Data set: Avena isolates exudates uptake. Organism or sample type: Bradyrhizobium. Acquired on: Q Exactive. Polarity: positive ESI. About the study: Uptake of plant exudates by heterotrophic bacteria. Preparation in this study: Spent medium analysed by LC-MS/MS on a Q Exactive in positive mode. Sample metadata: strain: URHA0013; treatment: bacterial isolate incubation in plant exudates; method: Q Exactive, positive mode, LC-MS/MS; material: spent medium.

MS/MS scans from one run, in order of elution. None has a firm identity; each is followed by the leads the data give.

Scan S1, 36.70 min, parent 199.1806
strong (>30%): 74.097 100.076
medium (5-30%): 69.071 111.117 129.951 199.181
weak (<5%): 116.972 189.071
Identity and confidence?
Small ions: 111.117 C8H15+, 100.076 C5H10NO+, 74.097 C4H12N+, 69.071 C5H9+. Formula: undetermined. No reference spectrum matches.

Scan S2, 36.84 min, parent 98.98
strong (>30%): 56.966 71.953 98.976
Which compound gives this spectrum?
Reads as inorganic or metal-containing ion.

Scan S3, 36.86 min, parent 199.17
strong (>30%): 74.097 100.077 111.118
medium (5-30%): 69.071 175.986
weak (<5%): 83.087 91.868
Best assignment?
Small ions: 111.118 C8H15+, 69.071 C5H9+. Formula: undetermined. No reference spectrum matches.

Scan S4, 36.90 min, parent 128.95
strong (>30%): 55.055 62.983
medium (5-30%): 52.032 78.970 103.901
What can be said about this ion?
Reads as inorganic or metal-containing ion.

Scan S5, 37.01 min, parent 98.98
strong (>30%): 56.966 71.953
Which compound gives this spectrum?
Reads as inorganic or metal-containing ion.

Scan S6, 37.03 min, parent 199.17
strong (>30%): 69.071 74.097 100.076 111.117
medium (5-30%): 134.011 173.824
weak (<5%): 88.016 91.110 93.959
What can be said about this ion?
Small ions: 111.117 C8H15+, 69.071 C5H9+. Formula: undetermined. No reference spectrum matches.

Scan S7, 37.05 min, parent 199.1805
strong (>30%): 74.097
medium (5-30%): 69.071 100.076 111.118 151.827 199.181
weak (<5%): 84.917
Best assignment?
Small ions: 111.118 C8H15+, 100.076 C5H10NO+, 74.097 C4H12N+, 69.071 C5H9+. Formula: undetermined. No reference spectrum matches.

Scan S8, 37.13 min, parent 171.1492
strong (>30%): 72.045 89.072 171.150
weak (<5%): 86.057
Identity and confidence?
Small ions: 89.072 C3H9N2O+, 72.045 C3H6NO+. Formula: undetermined. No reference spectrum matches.

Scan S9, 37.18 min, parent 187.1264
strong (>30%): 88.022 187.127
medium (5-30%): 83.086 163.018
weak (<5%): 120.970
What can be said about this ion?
Small ions: 83.086 C6H11+. Formula: undetermined. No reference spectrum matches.

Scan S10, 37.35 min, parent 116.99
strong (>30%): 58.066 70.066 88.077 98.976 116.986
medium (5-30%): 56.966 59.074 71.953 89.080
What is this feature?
Formula: undetermined. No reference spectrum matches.

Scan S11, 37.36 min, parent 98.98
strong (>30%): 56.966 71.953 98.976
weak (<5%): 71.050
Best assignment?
Reads as inorganic or metal-containing ion.

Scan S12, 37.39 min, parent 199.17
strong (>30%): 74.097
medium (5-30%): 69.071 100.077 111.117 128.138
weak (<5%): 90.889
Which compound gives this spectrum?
Small ions: 111.117 C8H15+, 69.071 C5H9+. Formula: undetermined. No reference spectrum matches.

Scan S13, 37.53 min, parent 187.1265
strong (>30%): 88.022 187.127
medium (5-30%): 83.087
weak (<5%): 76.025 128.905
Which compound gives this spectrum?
Small ions: 83.087 C6H11+. Formula: undetermined. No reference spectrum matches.

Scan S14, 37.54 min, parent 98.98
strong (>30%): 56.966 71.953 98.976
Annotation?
Reads as inorganic or metal-containing ion.

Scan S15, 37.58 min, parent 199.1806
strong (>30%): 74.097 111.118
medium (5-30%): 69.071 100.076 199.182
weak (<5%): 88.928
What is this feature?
Small ions: 111.118 C8H15+, 100.076 C5H10NO+, 74.097 C4H12N+, 69.071 C5H9+. Formula: undetermined. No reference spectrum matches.

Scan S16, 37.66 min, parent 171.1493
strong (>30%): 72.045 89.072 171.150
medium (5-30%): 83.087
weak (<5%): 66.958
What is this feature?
Small ions: 89.072 C3H9N2O+, 83.087 C6H11+, 72.045 C3H6NO+. Formula: undetermined. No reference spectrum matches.

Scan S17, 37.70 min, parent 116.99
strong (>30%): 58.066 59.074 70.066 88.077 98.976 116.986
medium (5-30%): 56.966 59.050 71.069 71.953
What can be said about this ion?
Formula: undetermined. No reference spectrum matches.

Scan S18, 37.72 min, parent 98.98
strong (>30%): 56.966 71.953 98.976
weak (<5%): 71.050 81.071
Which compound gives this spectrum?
Reads as inorganic or metal-containing ion.

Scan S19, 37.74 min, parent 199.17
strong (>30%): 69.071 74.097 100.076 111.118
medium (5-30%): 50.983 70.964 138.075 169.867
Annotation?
Small ions: 111.118 C8H15+, 69.071 C5H9+. Formula: undetermined. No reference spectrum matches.

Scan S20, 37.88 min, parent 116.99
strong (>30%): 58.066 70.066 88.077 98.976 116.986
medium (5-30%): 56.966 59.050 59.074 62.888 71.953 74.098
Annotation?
Formula: undetermined. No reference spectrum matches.

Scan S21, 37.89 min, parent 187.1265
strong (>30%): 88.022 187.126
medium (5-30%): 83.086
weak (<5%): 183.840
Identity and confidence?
Small ions: 83.086 C6H11+. Formula: undetermined. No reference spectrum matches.

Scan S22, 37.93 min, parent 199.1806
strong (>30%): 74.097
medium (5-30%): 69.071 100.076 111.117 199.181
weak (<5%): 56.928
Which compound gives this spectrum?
Small ions: 111.117 C8H15+, 100.076 C5H10NO+, 74.097 C4H12N+, 69.071 C5H9+. Formula: undetermined. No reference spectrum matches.
